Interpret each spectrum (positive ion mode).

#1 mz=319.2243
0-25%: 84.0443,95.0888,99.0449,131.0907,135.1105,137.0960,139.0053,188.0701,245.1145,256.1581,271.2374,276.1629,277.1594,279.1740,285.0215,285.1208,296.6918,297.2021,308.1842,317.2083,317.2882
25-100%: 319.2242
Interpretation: Composition C18H32NaO3+; not identified further. This ion alone may not settle the call. Retention 6.1 min.

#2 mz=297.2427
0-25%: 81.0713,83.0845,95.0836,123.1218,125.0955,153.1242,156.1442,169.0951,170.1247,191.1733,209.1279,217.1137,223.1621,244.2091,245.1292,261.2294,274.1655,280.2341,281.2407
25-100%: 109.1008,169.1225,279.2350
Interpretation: Composition C18H33O3+; not identified further. Retention 6.1 min.

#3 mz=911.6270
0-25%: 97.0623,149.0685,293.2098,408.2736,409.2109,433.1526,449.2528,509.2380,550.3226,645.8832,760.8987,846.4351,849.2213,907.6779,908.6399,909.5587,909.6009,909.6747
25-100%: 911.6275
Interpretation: Tentative composition C45H92NaO16+. This ion alone may not settle the call. Retention 6.2 min.

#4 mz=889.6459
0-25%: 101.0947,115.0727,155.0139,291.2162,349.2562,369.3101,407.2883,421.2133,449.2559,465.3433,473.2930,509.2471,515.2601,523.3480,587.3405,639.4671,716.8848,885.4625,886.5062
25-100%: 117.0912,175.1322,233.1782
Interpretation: Tentative composition C45H93O16+. Retention 6.2 min.

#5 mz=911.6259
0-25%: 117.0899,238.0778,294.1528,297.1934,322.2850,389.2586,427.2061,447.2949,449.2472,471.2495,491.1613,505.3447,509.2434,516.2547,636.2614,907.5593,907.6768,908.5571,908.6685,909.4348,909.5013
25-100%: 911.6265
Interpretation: Tentative composition C45H92NaO16+. This ion alone may not settle the call. Retention 6.2 min.

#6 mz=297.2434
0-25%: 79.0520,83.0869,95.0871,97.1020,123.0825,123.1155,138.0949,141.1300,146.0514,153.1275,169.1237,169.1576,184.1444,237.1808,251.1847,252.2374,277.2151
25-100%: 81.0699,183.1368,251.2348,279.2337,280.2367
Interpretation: Composition C18H33O3+; not identified further. This scan alone may not settle the call. Retention 6.2 min.

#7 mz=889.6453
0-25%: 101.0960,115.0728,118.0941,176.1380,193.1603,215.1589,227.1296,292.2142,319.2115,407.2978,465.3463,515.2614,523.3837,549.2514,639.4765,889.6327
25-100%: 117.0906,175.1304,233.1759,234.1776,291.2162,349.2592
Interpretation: Tentative composition C45H93O16+. This scan alone may not settle the call. Retention 6.2 min.

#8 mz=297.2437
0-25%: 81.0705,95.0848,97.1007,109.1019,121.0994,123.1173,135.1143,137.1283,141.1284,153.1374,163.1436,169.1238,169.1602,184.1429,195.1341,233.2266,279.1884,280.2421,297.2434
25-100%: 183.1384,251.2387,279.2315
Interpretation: Composition C18H33O3+; not identified further. This scan alone may not settle the call. Retention 6.2 min.
Peak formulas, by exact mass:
  81.0705 C6H9+
  95.0848 C7H11+
  97.1007 C7H13+
  109.1019 C8H13+
  123.1173 C9H15+
  183.1384 C11H19O2+
  233.2266 C17H29+
  279.2315 C18H31O2+
  297.2434 C18H33O3+ precursor

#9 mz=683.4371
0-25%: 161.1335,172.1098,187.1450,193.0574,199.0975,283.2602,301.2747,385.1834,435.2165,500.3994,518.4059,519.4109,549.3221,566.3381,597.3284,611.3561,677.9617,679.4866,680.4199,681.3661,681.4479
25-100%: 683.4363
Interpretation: Tentative composition C37H63O11+. This scan alone may not settle the call. Retention 6.2 min.

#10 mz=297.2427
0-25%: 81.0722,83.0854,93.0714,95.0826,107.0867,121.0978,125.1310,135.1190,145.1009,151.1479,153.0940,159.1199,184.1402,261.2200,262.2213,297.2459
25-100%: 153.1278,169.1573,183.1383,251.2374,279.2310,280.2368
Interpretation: Ion C18H33O3+, likely [M+H]+ of C18H32O3; structure open. Retention 6.2 min.
Peak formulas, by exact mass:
  83.0854 C6H11+
  145.1009 C11H13+
  151.1479 C11H19+
  153.1278 C10H17O+
  183.1383 C11H19O2+
  251.2374 C17H31O+
  261.2200 C18H29O+
  279.2310 C18H31O2+

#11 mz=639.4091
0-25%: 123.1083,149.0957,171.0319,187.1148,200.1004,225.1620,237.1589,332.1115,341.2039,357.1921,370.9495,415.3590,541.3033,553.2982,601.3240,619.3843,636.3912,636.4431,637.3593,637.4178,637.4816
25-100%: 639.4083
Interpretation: Tentative composition C33H60NaO10+. This scan alone may not settle the call. Retention 6.2 min.

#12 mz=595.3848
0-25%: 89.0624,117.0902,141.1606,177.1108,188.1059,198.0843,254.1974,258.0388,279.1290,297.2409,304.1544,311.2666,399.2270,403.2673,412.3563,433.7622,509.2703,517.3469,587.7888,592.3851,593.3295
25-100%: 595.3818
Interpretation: Tentative composition C33H55O9+. This scan alone may not settle the call. Retention 6.2 min.

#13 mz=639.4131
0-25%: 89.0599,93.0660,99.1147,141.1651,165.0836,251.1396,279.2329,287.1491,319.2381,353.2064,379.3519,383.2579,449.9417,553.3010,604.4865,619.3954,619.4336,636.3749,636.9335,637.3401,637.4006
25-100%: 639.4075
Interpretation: Tentative composition C35H59O10+. This scan alone may not settle the call. Retention 6.2 min.

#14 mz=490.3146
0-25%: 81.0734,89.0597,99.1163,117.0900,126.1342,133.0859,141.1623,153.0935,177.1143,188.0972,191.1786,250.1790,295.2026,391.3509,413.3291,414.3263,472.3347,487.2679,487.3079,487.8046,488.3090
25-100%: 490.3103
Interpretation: Low-mass fragments fit 133.0859 C6H13O3+, 99.1163 C7H15+, 89.0597 C4H9O2+. Retention 6.2 min.

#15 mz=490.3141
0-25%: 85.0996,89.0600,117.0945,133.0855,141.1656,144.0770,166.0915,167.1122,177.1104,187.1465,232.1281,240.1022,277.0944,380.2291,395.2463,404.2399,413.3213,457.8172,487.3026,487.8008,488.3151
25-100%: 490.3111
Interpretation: Low-mass fragments fit 133.0855 C6H13O3+, 89.0600 C4H9O2+. Retention 6.3 min.
